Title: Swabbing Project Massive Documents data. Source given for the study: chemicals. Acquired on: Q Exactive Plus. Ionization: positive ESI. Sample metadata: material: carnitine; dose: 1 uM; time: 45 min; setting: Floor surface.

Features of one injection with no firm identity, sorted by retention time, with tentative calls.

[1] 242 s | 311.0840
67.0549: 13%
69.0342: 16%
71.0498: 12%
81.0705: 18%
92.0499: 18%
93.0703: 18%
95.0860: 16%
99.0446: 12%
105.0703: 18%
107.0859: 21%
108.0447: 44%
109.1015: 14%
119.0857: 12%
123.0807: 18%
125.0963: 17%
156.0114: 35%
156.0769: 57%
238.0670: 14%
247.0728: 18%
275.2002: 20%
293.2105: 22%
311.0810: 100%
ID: [M+H]+ of C12H14N4O4S; probably Sulfadimethoxine, COc1cc(NS(=O)(=O)c2ccc(N)cc2)nc(OC)n1 or a near isomer. This scan alone may not settle the call.
Annotated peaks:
- 67.0549 = C5H7+
- 69.0342 = C4H5O+
- 71.0498 = C4H7O+
- 81.0705 = C6H9+
- 92.0499 = C6H6N+
- 93.0703 = C7H9+
- 95.0860 = C7H11+
- 99.0446 = C5H7O2+
- 105.0703 = C8H9+
- 107.0859 = C8H11+
- 108.0447 = C6H6NO+
- 109.1015 = C8H13+
- 119.0857 = C9H11+ loss of C3H4N4O4S
- 123.0807 = C8H11O+ loss of C4H4N4O3S
- 125.0963 = C8H13O+ loss of C4H2N4O3S
- 156.0114 = C6H6NO2S+ loss of C6H9N3O2
- 156.0769 = C6H10N3O2+ loss of C6H5NO2S
- 247.0728 = C12H11N2O4+ loss of H4N2S
- 311.0810 = precursor
Ranked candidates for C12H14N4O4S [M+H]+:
- Sulfadimethoxine, COc1cc(NS(=O)(=O)c2ccc(N)cc2)nc(OC)n1, p=39%
- Sulfadoxine, COc1ncnc(NS(=O)(=O)c2ccc(N)cc2)c1OC, p=8%
- sulphamoprine, COc1cc(OC)nc(NS(=O)(=O)c2ccc(N)cc2)n1, p=6%
- something else, p=47%

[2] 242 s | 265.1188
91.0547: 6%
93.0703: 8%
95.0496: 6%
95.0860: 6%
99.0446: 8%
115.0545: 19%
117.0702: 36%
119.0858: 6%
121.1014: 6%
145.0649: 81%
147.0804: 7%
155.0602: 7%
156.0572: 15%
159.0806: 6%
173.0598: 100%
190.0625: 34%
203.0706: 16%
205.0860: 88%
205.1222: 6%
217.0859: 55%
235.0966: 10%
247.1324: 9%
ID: Likely formula C13H16N2O4 ([M+H]+, ion C13H17N2O4+).
Annotated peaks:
- 91.0547 = C7H7+ loss of C6H10N2O4
- 93.0703 = C7H9+ loss of C6H8N2O4
- 95.0496 = C6H7O+ loss of C7H10N2O3
- 95.0860 = C7H11+ loss of C6H6N2O4
- 99.0446 = C5H7O2+ loss of C8H10N2O2
- 115.0545 = C9H7+ loss of C4H10N2O4
- 117.0702 = C9H9+ loss of C4H8N2O4
- 119.0858 = C9H11+ loss of C4H6N2O4
- 121.1014 = C9H13+ loss of C4H4N2O4
- 145.0649 = C10H9O+ loss of C3H8N2O3
- 147.0804 = C10H11O+ loss of C3H6N2O3
- 155.0602 = C10H7N2+ loss of C3H10O4
- 156.0572 = C11H8O+•
- 159.0806 = C11H11O+ loss of C2H6N2O3
- 173.0598 = C11H9O2+ loss of C2H8N2O2
- 190.0625 = C11H10O3+•
- 203.0706 = C12H11O3+ loss of CH6N2O
- 205.0860 = C12H13O3+ loss of CH4N2O

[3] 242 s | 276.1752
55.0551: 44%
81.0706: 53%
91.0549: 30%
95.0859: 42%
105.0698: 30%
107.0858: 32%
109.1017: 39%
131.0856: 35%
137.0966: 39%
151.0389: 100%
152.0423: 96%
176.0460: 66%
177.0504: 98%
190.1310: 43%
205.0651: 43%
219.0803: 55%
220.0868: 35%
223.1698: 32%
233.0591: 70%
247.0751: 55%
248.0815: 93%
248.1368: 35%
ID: Tentative composition C20H22N+. This scan alone may not settle the call.

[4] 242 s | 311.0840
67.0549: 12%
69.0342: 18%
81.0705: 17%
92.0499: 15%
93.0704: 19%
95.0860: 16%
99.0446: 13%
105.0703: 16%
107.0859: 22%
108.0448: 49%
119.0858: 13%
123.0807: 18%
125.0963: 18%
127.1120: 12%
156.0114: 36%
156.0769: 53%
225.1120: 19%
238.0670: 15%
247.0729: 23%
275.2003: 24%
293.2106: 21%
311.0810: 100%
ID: [M+H]+ of C12H14N4O4S; probably Sulfadimethoxine, COc1cc(NS(=O)(=O)c2ccc(N)cc2)nc(OC)n1 or a near isomer. This scan alone may not settle the call.
Annotated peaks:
- 67.0549 = C5H7+
- 69.0342 = C4H5O+
- 81.0705 = C6H9+
- 92.0499 = C6H6N+
- 93.0704 = C7H9+
- 95.0860 = C7H11+
- 99.0446 = C5H7O2+
- 105.0703 = C8H9+
- 107.0859 = C8H11+
- 108.0448 = C6H6NO+
- 119.0858 = C9H11+ loss of C3H4N4O4S
- 123.0807 = C8H11O+ loss of C4H4N4O3S
- 125.0963 = C8H13O+ loss of C4H2N4O3S
- 156.0114 = C6H6NO2S+ loss of C6H9N3O2
- 156.0769 = C6H10N3O2+ loss of C6H5NO2S
- 225.1120 = C10H15N3O3+•
- 247.0729 = C12H11N2O4+ loss of H4N2S
- 311.0810 = precursor
Ranked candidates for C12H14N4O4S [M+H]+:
- Sulfadimethoxine, COc1cc(NS(=O)(=O)c2ccc(N)cc2)nc(OC)n1, p=39%
- Sulfadoxine, COc1ncnc(NS(=O)(=O)c2ccc(N)cc2)c1OC, p=8%
- sulphamoprine, COc1cc(OC)nc(NS(=O)(=O)c2ccc(N)cc2)n1, p=6%
- something else, p=47%

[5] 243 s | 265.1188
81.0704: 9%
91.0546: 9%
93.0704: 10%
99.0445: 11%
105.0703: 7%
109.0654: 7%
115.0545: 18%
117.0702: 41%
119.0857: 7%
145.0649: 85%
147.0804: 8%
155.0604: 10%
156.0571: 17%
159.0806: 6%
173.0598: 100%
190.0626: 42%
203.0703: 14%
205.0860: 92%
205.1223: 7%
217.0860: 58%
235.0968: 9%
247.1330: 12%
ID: Likely formula C13H16N2O4 ([M+H]+, ion C13H17N2O4+).
Annotated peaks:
- 81.0704 = C6H9+ loss of C7H8N2O4
- 91.0546 = C7H7+ loss of C6H10N2O4
- 93.0704 = C7H9+ loss of C6H8N2O4
- 99.0445 = C5H7O2+ loss of C8H10N2O2
- 105.0703 = C8H9+ loss of C5H8N2O4
- 109.0654 = C7H9O+ loss of C6H8N2O3
- 115.0545 = C9H7+ loss of C4H10N2O4
- 117.0702 = C9H9+ loss of C4H8N2O4
- 119.0857 = C9H11+ loss of C4H6N2O4
- 145.0649 = C10H9O+ loss of C3H8N2O3
- 147.0804 = C10H11O+ loss of C3H6N2O3
- 155.0604 = C10H7N2+ loss of C3H10O4
- 156.0571 = C11H8O+•
- 159.0806 = C11H11O+ loss of C2H6N2O3
- 173.0598 = C11H9O2+ loss of C2H8N2O2
- 190.0626 = C11H10O3+•
- 203.0703 = C12H11O3+ loss of CH6N2O
- 205.0860 = C12H13O3+ loss of CH4N2O

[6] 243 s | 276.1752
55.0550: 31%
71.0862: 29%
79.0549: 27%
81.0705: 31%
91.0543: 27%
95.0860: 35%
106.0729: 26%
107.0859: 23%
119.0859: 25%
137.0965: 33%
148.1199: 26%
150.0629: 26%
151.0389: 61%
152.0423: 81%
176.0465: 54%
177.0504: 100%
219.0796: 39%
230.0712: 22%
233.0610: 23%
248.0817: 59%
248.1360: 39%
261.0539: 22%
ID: Tentative composition C20H22N+. This scan alone may not settle the call.

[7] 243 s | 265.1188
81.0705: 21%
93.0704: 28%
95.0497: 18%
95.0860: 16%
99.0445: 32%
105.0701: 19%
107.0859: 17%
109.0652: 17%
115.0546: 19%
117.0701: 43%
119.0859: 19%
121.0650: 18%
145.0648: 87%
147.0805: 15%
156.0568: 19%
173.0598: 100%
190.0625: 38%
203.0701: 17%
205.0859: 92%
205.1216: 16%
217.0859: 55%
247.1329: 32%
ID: Tentative composition C13H17N2O4+.
Annotated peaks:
- 81.0705 = C6H9+ loss of C7H8N2O4
- 93.0704 = C7H9+ loss of C6H8N2O4
- 95.0497 = C6H7O+ loss of C7H10N2O3
- 95.0860 = C7H11+ loss of C6H6N2O4
- 99.0445 = C5H7O2+ loss of C8H10N2O2
- 105.0701 = C8H9+ loss of C5H8N2O4
- 107.0859 = C8H11+ loss of C5H6N2O4
- 109.0652 = C7H9O+ loss of C6H8N2O3
- 115.0546 = C9H7+ loss of C4H10N2O4
- 117.0701 = C9H9+ loss of C4H8N2O4
- 119.0859 = C9H11+ loss of C4H6N2O4
- 121.0650 = C8H9O+ loss of C5H8N2O3
- 145.0648 = C10H9O+ loss of C3H8N2O3
- 147.0805 = C10H11O+ loss of C3H6N2O3
- 156.0568 = C11H8O+•
- 173.0598 = C11H9O2+ loss of C2H8N2O2
- 190.0625 = C11H10O3+•
- 203.0701 = C12H11O3+ loss of CH6N2O
- 205.0859 = C12H13O3+ loss of CH4N2O

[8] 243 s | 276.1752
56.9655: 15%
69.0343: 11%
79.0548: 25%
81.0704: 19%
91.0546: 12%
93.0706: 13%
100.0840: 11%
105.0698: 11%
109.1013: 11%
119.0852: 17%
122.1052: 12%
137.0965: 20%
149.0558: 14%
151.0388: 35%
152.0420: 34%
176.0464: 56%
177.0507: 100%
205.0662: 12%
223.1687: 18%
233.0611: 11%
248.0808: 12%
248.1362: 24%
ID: Tentative composition C20H22N+. This scan alone may not settle the call.

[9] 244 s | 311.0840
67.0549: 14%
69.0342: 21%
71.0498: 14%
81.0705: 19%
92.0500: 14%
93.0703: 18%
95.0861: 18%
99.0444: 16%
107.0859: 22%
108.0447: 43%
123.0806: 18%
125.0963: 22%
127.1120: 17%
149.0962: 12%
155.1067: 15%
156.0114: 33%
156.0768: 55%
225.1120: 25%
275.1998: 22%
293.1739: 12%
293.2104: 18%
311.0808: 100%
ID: [M+H]+ of C12H14N4O4S; probably Sulfadimethoxine, COc1cc(NS(=O)(=O)c2ccc(N)cc2)nc(OC)n1 or a near isomer. Class: Benzene and substituted derivatives. This scan alone may not settle the call.
Annotated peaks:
- 67.0549 = C5H7+
- 69.0342 = C4H5O+
- 71.0498 = C4H7O+
- 81.0705 = C6H9+
- 92.0500 = C6H6N+
- 93.0703 = C7H9+
- 95.0861 = C7H11+
- 99.0444 = C5H7O2+
- 107.0859 = C8H11+
- 108.0447 = C6H6NO+
- 123.0806 = C8H11O+ loss of C4H4N4O3S
- 125.0963 = C8H13O+ loss of C4H2N4O3S
- 149.0962 = C10H13O+ loss of C2H2N4O3S
- 155.1067 = C9H15O2+ loss of C3N4O2S
- 156.0114 = C6H6NO2S+ loss of C6H9N3O2
- 156.0768 = C6H10N3O2+ loss of C6H5NO2S
- 225.1120 = C10H15N3O3+•
- 311.0808 = precursor
Ranked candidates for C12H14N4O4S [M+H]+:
- Sulfadimethoxine, COc1cc(NS(=O)(=O)c2ccc(N)cc2)nc(OC)n1, p=39%
- Sulfadoxine, COc1ncnc(NS(=O)(=O)c2ccc(N)cc2)c1OC, p=8%
- sulphamoprine, COc1cc(OC)nc(NS(=O)(=O)c2ccc(N)cc2)n1, p=6%
- something else, p=47%

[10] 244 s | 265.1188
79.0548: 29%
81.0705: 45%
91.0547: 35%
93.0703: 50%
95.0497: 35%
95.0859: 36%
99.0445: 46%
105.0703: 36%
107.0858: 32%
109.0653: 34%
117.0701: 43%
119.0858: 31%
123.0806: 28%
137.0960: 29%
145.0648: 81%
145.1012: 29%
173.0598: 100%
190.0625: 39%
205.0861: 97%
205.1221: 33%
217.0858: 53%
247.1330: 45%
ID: Tentative composition C13H17N2O4+.
Annotated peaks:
- 79.0548 = C6H7+ loss of C7H10N2O4
- 81.0705 = C6H9+ loss of C7H8N2O4
- 91.0547 = C7H7+ loss of C6H10N2O4
- 93.0703 = C7H9+ loss of C6H8N2O4
- 95.0497 = C6H7O+ loss of C7H10N2O3
- 95.0859 = C7H11+ loss of C6H6N2O4
- 99.0445 = C5H7O2+ loss of C8H10N2O2
- 105.0703 = C8H9+ loss of C5H8N2O4
- 107.0858 = C8H11+ loss of C5H6N2O4
- 109.0653 = C7H9O+ loss of C6H8N2O3
- 117.0701 = C9H9+ loss of C4H8N2O4
- 119.0858 = C9H11+ loss of C4H6N2O4
- 123.0806 = C8H11O+ loss of C5H6N2O3
- 137.0960 = C9H13O+ loss of C4H4N2O3
- 145.0648 = C10H9O+ loss of C3H8N2O3
- 145.1012 = C11H13+ loss of C2H4N2O4
- 173.0598 = C11H9O2+ loss of C2H8N2O2
- 190.0625 = C11H10O3+•
- 205.0861 = C12H13O3+ loss of CH4N2O

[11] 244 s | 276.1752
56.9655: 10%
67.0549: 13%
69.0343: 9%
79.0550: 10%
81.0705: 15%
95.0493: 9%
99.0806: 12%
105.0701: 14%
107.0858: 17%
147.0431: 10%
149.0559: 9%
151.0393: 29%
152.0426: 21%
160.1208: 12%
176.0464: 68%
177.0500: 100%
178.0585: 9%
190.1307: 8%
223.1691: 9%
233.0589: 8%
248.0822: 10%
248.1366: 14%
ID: Tentative composition C20H22N+. This scan alone may not settle the call.

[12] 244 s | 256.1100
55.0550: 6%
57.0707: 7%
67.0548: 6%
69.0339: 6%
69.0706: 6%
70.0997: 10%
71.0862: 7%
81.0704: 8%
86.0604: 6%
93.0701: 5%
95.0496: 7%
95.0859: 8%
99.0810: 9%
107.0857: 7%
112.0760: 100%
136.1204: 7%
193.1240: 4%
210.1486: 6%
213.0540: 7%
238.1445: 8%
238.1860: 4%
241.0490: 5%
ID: Tentative composition C13H19ClNO2+. This spectrum alone may not be enough to confirm it.
Annotated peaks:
- 55.0550 = C4H7+
- 57.0707 = C4H9+ loss of C9H10ClNO2
- 67.0548 = C5H7+ loss of C8H12ClNO2
- 69.0339 = C4H5O+ loss of C9H14ClNO
- 69.0706 = C5H9+ loss of C8H10ClNO2
- 71.0862 = C5H11+ loss of C8H8ClNO2
- 81.0704 = C6H9+ loss of C7H10ClNO2
- 86.0604 = C4H8NO+ loss of C9H11ClO
- 93.0701 = C7H9+ loss of C6H10ClNO2
- 95.0496 = C6H7O+ loss of C7H12ClNO
- 95.0859 = C7H11+ loss of C6H8ClNO2
- 99.0810 = C6H11O+ loss of C7H8ClNO
- 107.0857 = C8H11+ loss of C5H8ClNO2
- 112.0760 = C6H10NO+ loss of C7H9ClO
Ranked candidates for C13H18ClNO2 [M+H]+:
- Radafaxine, CC1NC(C)(C)COC1(O)c1cccc(Cl)c1, p=20%
- hydroxybupropion, CC(NC(C)(C)CO)C(=O)c1cccc(Cl)c1, p=3%
- 2-(4-chlorophenyl)-3,5,5-trimethylmorpholin-2-ol, CC1NC(C)(C)COC1(O)c1ccc(Cl)cc1, p=3%
- something else, p=74%

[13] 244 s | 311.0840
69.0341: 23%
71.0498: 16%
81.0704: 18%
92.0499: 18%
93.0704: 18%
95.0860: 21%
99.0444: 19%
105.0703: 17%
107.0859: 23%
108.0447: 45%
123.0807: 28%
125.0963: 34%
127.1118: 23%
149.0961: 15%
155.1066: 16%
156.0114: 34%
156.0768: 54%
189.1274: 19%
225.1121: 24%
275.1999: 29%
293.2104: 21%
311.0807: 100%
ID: [M+H]+ of C12H14N4O4S; probably Sulfadimethoxine, COc1cc(NS(=O)(=O)c2ccc(N)cc2)nc(OC)n1 or a near isomer. Class: Benzene and substituted derivatives. This scan alone may not settle the call.
Annotated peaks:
- 69.0341 = C4H5O+
- 71.0498 = C4H7O+
- 81.0704 = C6H9+
- 92.0499 = C6H6N+
- 93.0704 = C7H9+
- 95.0860 = C7H11+
- 99.0444 = C5H7O2+
- 105.0703 = C8H9+
- 107.0859 = C8H11+
- 108.0447 = C6H6NO+
- 123.0807 = C8H11O+ loss of C4H4N4O3S
- 125.0963 = C8H13O+ loss of C4H2N4O3S
- 149.0961 = C10H13O+ loss of C2H2N4O3S
- 155.1066 = C9H15O2+ loss of C3N4O2S
- 156.0114 = C6H6NO2S+ loss of C6H9N3O2
- 156.0768 = C6H10N3O2+ loss of C6H5NO2S
- 189.1274 = C11H15N3+•
- 225.1121 = C10H15N3O3+•
- 311.0807 = precursor
Ranked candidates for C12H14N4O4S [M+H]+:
- Sulfadimethoxine, COc1cc(NS(=O)(=O)c2ccc(N)cc2)nc(OC)n1, p=35%
- Sulfadoxine, COc1ncnc(NS(=O)(=O)c2ccc(N)cc2)c1OC, p=7%
- sulphamoprine, COc1cc(OC)nc(NS(=O)(=O)c2ccc(N)cc2)n1, p=5%
- something else, p=53%

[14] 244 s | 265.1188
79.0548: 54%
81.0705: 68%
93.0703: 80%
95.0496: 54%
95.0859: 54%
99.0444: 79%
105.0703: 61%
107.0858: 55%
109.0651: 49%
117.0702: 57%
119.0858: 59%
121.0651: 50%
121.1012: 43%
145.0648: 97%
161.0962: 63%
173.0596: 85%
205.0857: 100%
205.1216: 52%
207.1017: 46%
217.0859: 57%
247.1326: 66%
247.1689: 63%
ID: Tentative composition C13H17N2O4+.
Annotated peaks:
- 79.0548 = C6H7+ loss of C7H10N2O4
- 81.0705 = C6H9+ loss of C7H8N2O4
- 93.0703 = C7H9+ loss of C6H8N2O4
- 95.0496 = C6H7O+ loss of C7H10N2O3
- 95.0859 = C7H11+ loss of C6H6N2O4
- 99.0444 = C5H7O2+ loss of C8H10N2O2
- 105.0703 = C8H9+ loss of C5H8N2O4
- 107.0858 = C8H11+ loss of C5H6N2O4
- 109.0651 = C7H9O+ loss of C6H8N2O3
- 117.0702 = C9H9+ loss of C4H8N2O4
- 119.0858 = C9H11+ loss of C4H6N2O4
- 121.0651 = C8H9O+ loss of C5H8N2O3
- 121.1012 = C9H13+ loss of C4H4N2O4
- 145.0648 = C10H9O+ loss of C3H8N2O3
- 161.0962 = C11H13O+ loss of C2H4N2O3
- 173.0596 = C11H9O2+ loss of C2H8N2O2
- 205.0857 = C12H13O3+ loss of CH4N2O
- 207.1017 = C12H15O3+ loss of CH2N2O

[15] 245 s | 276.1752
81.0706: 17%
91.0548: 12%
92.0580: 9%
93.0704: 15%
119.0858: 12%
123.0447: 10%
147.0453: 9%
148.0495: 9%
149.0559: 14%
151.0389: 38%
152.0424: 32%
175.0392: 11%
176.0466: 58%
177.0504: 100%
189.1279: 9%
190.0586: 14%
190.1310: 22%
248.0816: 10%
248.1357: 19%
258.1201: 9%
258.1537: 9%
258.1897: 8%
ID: Tentative composition C20H22N+. This scan alone may not settle the call.

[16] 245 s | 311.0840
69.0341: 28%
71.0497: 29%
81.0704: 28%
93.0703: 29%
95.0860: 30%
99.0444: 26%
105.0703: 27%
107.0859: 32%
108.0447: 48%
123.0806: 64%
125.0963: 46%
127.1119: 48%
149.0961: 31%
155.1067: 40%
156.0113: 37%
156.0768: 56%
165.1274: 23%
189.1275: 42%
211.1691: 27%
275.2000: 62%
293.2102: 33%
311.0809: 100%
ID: [M+H]+ of C12H14N4O4S; probably Sulfadimethoxine, COc1cc(NS(=O)(=O)c2ccc(N)cc2)nc(OC)n1 or a near isomer. This scan alone may not settle the call.
Annotated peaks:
- 69.0341 = C4H5O+
- 71.0497 = C4H7O+
- 81.0704 = C6H9+
- 93.0703 = C7H9+
- 95.0860 = C7H11+
- 99.0444 = C5H7O2+
- 105.0703 = C8H9+
- 107.0859 = C8H11+
- 108.0447 = C6H6NO+
- 123.0806 = C8H11O+ loss of C4H4N4O3S
- 125.0963 = C8H13O+ loss of C4H2N4O3S
- 149.0961 = C10H13O+ loss of C2H2N4O3S
- 155.1067 = C9H15O2+ loss of C3N4O2S
- 156.0113 = C6H6NO2S+ loss of C6H9N3O2
- 156.0768 = C6H10N3O2+ loss of C6H5NO2S
- 165.1274 = C9H15N3+•
- 189.1275 = C11H15N3+•
- 311.0809 = precursor
Ranked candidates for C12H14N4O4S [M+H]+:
- Sulfadimethoxine, COc1cc(NS(=O)(=O)c2ccc(N)cc2)nc(OC)n1, p=35%
- Sulfadoxine, COc1ncnc(NS(=O)(=O)c2ccc(N)cc2)c1OC, p=7%
- sulphamoprine, COc1cc(OC)nc(NS(=O)(=O)c2ccc(N)cc2)n1, p=5%
- something else, p=53%

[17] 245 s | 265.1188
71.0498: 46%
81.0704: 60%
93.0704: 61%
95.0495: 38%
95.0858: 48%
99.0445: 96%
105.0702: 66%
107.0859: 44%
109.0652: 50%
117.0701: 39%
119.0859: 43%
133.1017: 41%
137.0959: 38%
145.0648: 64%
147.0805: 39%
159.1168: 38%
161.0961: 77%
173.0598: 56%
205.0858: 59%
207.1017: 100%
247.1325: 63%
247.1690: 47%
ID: Likely Phenylacetylglutamine, NC(=O)CCC(NC(=O)Cc1ccccc1)C(=O)O (C13H16N2O4, [M+H]+). This scan alone may not settle the call.
Annotated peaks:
- 71.0498 = C4H7O+ loss of C9H10N2O3
- 81.0704 = C6H9+ loss of C7H8N2O4
- 93.0704 = C7H9+ from *Cc1ccccc1
- 95.0495 = C6H7O+ loss of C7H10N2O3
- 95.0858 = C7H11+ loss of C6H6N2O4
- 99.0445 = C5H7O2+ loss of C8H10N2O2
- 105.0702 = C8H9+ loss of C5H8N2O4
- 107.0859 = C8H11+ loss of C5H6N2O4
- 109.0652 = C7H9O+ loss of C6H8N2O3
- 117.0701 = C9H9+ loss of C4H8N2O4
- 119.0859 = C9H11+ loss of C4H6N2O4
- 133.1017 = C10H13+ loss of C3H4N2O4
- 137.0959 = C9H13O+ loss of C4H4N2O3
- 145.0648 = C10H9O+ loss of C3H8N2O3
- 147.0805 = C10H11O+ loss of C3H6N2O3
- 159.1168 = C12H15+ loss of CH2N2O4
- 161.0961 = C11H13O+ loss of C2H4N2O3
- 173.0598 = C11H9O2+ loss of C2H8N2O2
- 205.0858 = C12H13O3+ loss of CH4N2O
- 207.1017 = C12H15O3+ loss of CH2N2O
Ranked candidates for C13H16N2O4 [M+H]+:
- Phenylacetylglutamine, NC(=O)CCC(NC(=O)Cc1ccccc1)C(=O)O, p=75%
- (2-phenylacetyl) (2S)-2,5-diamino-5-oxopentanoate, NC(=O)CCC(N)C(=O)OC(=O)Cc1ccccc1, p=4%
- something else, p=21%

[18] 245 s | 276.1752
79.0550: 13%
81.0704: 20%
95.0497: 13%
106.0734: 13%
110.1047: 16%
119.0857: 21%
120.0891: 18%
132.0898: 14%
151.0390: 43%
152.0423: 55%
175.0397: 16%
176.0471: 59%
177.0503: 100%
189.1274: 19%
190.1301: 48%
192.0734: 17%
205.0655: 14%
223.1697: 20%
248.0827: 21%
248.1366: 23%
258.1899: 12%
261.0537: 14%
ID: Tentative composition C20H22N+. This scan alone may not settle the call.

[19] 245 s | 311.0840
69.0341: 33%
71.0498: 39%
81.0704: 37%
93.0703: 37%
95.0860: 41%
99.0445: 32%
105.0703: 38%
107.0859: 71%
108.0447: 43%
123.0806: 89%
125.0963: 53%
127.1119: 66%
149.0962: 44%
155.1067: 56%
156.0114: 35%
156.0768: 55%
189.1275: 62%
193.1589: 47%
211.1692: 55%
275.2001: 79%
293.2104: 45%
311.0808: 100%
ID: [M+H]+ of C12H14N4O4S; probably Sulfadimethoxine, COc1cc(NS(=O)(=O)c2ccc(N)cc2)nc(OC)n1 or a near isomer. This scan alone may not settle the call.
Annotated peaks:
- 69.0341 = C4H5O+
- 71.0498 = C4H7O+
- 81.0704 = C6H9+
- 93.0703 = C7H9+
- 95.0860 = C7H11+
- 99.0445 = C5H7O2+
- 105.0703 = C8H9+
- 107.0859 = C8H11+
- 108.0447 = C6H6NO+
- 123.0806 = C8H11O+ loss of C4H4N4O3S
- 125.0963 = C8H13O+ loss of C4H2N4O3S
- 149.0962 = C10H13O+ loss of C2H2N4O3S
- 155.1067 = C9H15O2+ loss of C3N4O2S
- 156.0114 = C6H6NO2S+ loss of C6H9N3O2
- 156.0768 = C6H10N3O2+ loss of C6H5NO2S
- 189.1275 = C11H15N3+•
- 311.0808 = precursor
Ranked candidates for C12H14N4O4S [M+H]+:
- Sulfadimethoxine, COc1cc(NS(=O)(=O)c2ccc(N)cc2)nc(OC)n1, p=35%
- Sulfadoxine, COc1ncnc(NS(=O)(=O)c2ccc(N)cc2)c1OC, p=7%
- sulphamoprine, COc1cc(OC)nc(NS(=O)(=O)c2ccc(N)cc2)n1, p=5%
- something else, p=53%

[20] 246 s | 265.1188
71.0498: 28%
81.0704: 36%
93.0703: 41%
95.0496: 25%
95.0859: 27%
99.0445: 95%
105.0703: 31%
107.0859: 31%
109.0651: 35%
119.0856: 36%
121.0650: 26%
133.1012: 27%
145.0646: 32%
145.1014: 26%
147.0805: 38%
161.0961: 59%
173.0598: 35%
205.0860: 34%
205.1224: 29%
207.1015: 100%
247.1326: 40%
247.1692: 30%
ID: Likely Phenylacetylglutamine, NC(=O)CCC(NC(=O)Cc1ccccc1)C(=O)O (C13H16N2O4, [M+H]+). This scan alone may not settle the call.
Annotated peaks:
- 71.0498 = C4H7O+ loss of C9H10N2O3
- 81.0704 = C6H9+ loss of C7H8N2O4
- 93.0703 = C7H9+ from *Cc1ccccc1
- 95.0496 = C6H7O+ loss of C7H10N2O3
- 95.0859 = C7H11+ loss of C6H6N2O4
- 99.0445 = C5H7O2+ loss of C8H10N2O2
- 105.0703 = C8H9+ loss of C5H8N2O4
- 107.0859 = C8H11+ loss of C5H6N2O4
- 109.0651 = C7H9O+ loss of C6H8N2O3
- 119.0856 = C9H11+ loss of C4H6N2O4
- 121.0650 = C8H9O+ from *C(=O)Cc1ccccc1
- 133.1012 = C10H13+ loss of C3H4N2O4
- 145.0646 = C10H9O+ loss of C3H8N2O3
- 145.1014 = C11H13+ loss of C2H4N2O4
- 147.0805 = C10H11O+ loss of C3H6N2O3
- 161.0961 = C11H13O+ loss of C2H4N2O3
- 173.0598 = C11H9O2+ loss of C2H8N2O2
- 205.0860 = C12H13O3+ loss of CH4N2O
- 207.1015 = C12H15O3+ loss of CH2N2O
Ranked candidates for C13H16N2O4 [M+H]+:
- Phenylacetylglutamine, NC(=O)CCC(NC(=O)Cc1ccccc1)C(=O)O, p=75%
- (2-phenylacetyl) (2S)-2,5-diamino-5-oxopentanoate, NC(=O)CCC(N)C(=O)OC(=O)Cc1ccccc1, p=4%
- something else, p=21%

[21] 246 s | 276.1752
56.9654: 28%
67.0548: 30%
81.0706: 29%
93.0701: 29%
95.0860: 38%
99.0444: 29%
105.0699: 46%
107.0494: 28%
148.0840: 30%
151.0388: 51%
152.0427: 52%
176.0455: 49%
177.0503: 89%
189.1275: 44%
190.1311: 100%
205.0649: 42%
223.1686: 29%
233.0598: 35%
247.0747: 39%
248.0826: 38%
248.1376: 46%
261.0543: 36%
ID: Tentative composition C20H22N+. This scan alone may not settle the call.

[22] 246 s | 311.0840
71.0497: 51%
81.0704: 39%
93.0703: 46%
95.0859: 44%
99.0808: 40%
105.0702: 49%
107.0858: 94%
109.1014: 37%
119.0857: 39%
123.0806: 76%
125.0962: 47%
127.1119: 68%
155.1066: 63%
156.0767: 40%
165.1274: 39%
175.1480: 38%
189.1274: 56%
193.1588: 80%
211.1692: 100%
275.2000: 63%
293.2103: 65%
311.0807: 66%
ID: Tentative composition C12H15N4O4S+. This scan alone may not settle the call.
Annotated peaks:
- 71.0497 = C4H7O+
- 81.0704 = C6H9+
- 93.0703 = C7H9+
- 95.0859 = C7H11+
- 99.0808 = C6H11O+
- 105.0702 = C8H9+
- 107.0858 = C8H11+
- 109.1014 = C8H13+
- 119.0857 = C9H11+ loss of C3H4N4O4S
- 123.0806 = C8H11O+ loss of C4H4N4O3S
- 125.0962 = C8H13O+ loss of C4H2N4O3S
- 155.1066 = C9H15O2+ loss of C3N4O2S
- 156.0767 = C6H10N3O2+ loss of C6H5NO2S
- 165.1274 = C9H15N3+•
- 189.1274 = C11H15N3+•
- 311.0807 = precursor
